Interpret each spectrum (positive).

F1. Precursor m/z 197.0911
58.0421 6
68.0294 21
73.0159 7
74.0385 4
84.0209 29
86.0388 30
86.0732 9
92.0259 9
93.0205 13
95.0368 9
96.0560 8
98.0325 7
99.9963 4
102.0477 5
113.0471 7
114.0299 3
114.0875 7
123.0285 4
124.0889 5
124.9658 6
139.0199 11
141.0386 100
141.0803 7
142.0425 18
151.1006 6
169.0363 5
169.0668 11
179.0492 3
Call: Best ion formula, uncertain: C9H13N2O3+. This scan alone may not settle the call. It comes off at 49 s.

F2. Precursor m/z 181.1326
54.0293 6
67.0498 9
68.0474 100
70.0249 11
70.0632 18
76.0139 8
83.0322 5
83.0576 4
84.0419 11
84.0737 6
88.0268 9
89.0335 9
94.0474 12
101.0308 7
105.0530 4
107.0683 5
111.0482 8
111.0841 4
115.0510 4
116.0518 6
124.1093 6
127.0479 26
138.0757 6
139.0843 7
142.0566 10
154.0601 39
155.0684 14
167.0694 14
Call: The ion is C10H17N2O+. This scan alone may not settle the call. Some main peaks are unassigned, so the spectrum may be mixed. It comes off at 59 s.

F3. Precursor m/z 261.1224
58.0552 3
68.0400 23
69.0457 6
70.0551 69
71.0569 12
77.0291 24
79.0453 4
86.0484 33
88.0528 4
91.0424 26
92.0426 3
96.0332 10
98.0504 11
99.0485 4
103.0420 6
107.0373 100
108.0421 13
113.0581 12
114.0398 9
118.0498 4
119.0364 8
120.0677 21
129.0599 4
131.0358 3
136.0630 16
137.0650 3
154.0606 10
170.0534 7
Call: [M+H]+ of C14H16N2O3; a weak lead is cyclo(tyrosyl-prolyl), O=C1NC(Cc2ccc(O)cc2)C(=O)N2CCCC12 or something close to it. This scan alone may not settle the call. (p = 0.53). It comes off at 55 s.
Peak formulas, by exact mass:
- m/z 113.0581 C6H9O2+ loss of C8H8N2O
Possible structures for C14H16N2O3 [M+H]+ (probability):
- cyclo(tyrosyl-prolyl), O=C1NC(Cc2ccc(O)cc2)C(=O)N2CCCC12, p=0.53
- not listed, p=0.47

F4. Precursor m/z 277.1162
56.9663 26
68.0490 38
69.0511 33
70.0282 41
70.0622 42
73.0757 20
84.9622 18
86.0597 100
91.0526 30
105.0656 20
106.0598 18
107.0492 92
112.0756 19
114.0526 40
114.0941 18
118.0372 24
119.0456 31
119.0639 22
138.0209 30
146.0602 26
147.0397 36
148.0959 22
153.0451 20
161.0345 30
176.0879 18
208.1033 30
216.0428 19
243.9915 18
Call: Best ion formula, uncertain: C14H17N2O4+. (p = 0.58). It comes off at 48 s.
Peak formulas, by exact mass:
- m/z 68.0490 C4H6N+
- m/z 70.0282 C3H4NO+
- m/z 73.0757 C3H9N2+
- m/z 86.0597 C4H8NO+ loss of C10H9NO3
- m/z 91.0526 C7H7+ loss of C7H10N2O4
- m/z 105.0656 C3H9N2O2+ loss of C11H8O2
- m/z 107.0492 C7H7O+ loss of C7H10N2O3
- m/z 112.0756 C6H10NO+ loss of C8H7NO3
- m/z 119.0456 C3H7N2O3+ loss of C11H10O
- m/z 146.0602 C9H8NO+ loss of C5H9NO3
- m/z 147.0397 C4H7N2O4+ loss of C10H10
- m/z 161.0345 C8H5N2O2+ loss of C6H12O2
Possible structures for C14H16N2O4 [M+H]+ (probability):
- cyclo(3-Hydroxy-Pro-Tyr), O=C1NC(Cc2ccc(O)cc2)C(=O)N2CC(O)CC12, p=0.46
- not listed, p=0.54

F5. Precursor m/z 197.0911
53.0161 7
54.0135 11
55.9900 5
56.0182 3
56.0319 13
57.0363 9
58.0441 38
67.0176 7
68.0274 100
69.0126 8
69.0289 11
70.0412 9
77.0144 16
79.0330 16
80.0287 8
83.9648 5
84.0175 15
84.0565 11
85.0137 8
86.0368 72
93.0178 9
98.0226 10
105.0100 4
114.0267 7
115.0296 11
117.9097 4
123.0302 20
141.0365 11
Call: Best ion formula, uncertain: C9H13N2O3+. This scan alone may not settle the call. Some main peaks are unassigned, so the spectrum may be mixed. It comes off at 49 s.

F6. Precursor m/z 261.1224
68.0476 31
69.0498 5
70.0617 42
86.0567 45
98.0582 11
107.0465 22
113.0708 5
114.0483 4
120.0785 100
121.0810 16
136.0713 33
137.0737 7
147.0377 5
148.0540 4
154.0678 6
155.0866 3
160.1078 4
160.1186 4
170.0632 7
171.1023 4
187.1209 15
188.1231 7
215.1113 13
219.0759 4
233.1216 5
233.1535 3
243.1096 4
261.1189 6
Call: The ion is C14H17N2O3+. This scan alone may not settle the call. It comes off at 59 s.

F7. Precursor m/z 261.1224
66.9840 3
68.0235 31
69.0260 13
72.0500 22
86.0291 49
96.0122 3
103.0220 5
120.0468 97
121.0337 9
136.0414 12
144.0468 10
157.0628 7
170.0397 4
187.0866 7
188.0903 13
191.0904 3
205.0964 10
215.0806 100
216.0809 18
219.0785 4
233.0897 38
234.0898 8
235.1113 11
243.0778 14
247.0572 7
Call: The ion is C14H17N2O3+. It comes off at 62 s.

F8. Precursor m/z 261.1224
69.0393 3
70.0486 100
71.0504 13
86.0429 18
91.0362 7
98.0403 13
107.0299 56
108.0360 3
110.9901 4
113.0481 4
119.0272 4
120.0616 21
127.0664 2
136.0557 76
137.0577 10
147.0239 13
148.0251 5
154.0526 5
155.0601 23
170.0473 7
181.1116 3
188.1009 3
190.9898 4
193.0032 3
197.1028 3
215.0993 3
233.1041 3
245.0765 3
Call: The ion is C14H17N2O3+. This scan alone may not settle the call. Some main peaks are unassigned, so the spectrum may be mixed. It comes off at 56 s.

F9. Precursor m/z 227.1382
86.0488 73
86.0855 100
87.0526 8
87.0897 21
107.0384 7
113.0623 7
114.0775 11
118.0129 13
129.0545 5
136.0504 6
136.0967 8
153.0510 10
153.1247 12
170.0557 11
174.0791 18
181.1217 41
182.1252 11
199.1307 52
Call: Best ion formula, uncertain: C11H19N2O3+. This scan alone may not settle the call. It comes off at 55 s.

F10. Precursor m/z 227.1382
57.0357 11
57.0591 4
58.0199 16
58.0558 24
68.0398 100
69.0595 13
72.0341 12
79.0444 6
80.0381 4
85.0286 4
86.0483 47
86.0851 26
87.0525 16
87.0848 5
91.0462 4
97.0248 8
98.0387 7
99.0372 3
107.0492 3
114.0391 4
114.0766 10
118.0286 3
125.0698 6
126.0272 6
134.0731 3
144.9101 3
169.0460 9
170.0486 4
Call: Best ion formula, uncertain: C11H19N2O3+. This scan alone may not settle the call. Some main peaks are unassigned, so the spectrum may be mixed. It comes off at 55 s.

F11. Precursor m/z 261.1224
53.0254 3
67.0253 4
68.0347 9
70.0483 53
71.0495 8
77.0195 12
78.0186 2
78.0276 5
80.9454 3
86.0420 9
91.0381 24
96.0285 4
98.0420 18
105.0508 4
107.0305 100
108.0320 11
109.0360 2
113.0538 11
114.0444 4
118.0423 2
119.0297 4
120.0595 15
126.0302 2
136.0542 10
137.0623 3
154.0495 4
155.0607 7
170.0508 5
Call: The ion is C14H17N2O3+. This scan alone may not settle the call. Some main peaks are unassigned, so the spectrum may be mixed. It comes off at 56 s.

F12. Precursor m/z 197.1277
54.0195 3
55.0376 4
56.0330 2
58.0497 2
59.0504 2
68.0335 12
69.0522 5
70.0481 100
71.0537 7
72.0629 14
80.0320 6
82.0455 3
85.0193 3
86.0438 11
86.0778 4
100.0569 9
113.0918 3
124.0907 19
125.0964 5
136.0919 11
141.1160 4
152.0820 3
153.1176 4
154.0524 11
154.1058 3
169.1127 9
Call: The ion is C10H17N2O2+. This scan alone may not settle the call. Some main peaks are unassigned, so the spectrum may be mixed. It comes off at 56 s.

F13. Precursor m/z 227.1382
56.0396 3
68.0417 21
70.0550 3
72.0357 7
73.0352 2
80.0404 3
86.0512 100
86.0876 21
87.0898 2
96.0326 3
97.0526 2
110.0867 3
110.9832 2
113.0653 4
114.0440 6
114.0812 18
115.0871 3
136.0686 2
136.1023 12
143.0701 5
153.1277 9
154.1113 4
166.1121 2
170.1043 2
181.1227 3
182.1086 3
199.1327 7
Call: Best ion formula, uncertain: C11H19N2O3+. This scan alone may not settle the call. Some main peaks are unassigned, so the spectrum may be mixed. It comes off at 53 s.

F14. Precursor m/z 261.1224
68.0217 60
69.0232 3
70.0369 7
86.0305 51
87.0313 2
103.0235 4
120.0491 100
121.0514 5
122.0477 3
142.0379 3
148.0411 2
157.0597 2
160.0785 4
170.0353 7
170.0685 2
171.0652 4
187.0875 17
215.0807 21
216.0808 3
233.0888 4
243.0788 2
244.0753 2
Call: The ion is C14H17N2O3+. This scan alone may not settle the call. Some main peaks are unassigned, so the spectrum may be mixed. It comes off at 60 s.

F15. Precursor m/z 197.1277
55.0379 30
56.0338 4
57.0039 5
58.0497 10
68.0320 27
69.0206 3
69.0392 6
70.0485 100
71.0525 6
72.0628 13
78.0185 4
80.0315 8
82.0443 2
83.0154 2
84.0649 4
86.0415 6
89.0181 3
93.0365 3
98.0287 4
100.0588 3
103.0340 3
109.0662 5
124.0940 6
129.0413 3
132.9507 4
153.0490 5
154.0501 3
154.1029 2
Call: The ion is C10H17N2O2+. This scan alone may not settle the call. Some main peaks are unassigned, so the spectrum may be mixed. It comes off at 56 s.

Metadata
Organism: Antarctic bacteria
Acquired on: Agilent QTOF
Treatment: sodium nitroprusside (SNP)
Study: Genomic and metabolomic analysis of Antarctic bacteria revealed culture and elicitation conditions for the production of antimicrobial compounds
